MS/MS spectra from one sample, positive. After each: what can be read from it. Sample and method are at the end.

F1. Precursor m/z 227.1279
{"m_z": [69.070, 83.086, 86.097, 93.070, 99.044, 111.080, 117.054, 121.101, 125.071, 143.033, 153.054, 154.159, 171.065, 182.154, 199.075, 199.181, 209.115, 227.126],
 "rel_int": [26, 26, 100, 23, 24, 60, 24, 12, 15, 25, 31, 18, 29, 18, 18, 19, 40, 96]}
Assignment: Neutral losses: C4H8 to 171.065. Small ions: 121.101 C9H13+, 117.054 C5H9O3+, 93.070 C7H9+, 86.097 C5H12N+, 83.086 C6H11+, 69.070 C5H9+. Often a marker: 86.097 (leucine or isoleucine immonium); isomers are possible. RT = 28.4 min

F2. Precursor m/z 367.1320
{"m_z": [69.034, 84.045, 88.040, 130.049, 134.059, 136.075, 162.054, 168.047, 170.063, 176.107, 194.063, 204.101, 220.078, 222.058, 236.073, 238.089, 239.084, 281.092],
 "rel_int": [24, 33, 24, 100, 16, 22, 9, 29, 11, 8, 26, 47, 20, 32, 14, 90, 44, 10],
 "assignment": ["C4H5O+", "C4H6NO+", "C3H6NO2+", "C5H8NO3+", "C8H8NO+", "C8H10NO+", "C9H8NO2+", "C8H10NOS+", "C8H12NOS+", "C11H14NO+", "C10H12NOS+", "C12H14NO2+", "C12H14NOS+", "C11H12NO2S+", "C12H14NO2S+", "C12H16NO2S+", "C11H15N2O2S+", "C16H13N2O3+ (CH10O2S lost)"]}
Assignment: Likely formula C17H22N2O5S ([M+H]+, ion C17H23N2O5S+). RT = 28.4 min

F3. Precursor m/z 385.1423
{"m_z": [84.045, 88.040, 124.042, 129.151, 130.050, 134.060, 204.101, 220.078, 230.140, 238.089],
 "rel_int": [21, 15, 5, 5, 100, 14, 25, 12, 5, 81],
 "assignment": ["C4H6NO+", "C3H6NO2+", "C3H10NO2S+", "", "C5H8NO3+", "C8H8NO+", "C12H14NO2+", "C12H14NOS+", "", "C12H16NO2S+"]}
Assignment: Likely formula C17H24N2O6S ([M+H]+, ion C17H25N2O6S+). Likely class: Carboxylic acids and derivatives. RT = 28.4 min

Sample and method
Sample origin: Streptomyces coelicolor
MS platform: Diones UltiMate 3000
Preparation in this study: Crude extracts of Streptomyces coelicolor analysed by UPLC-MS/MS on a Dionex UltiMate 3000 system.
Title: Streptomyces data August 2019
Repository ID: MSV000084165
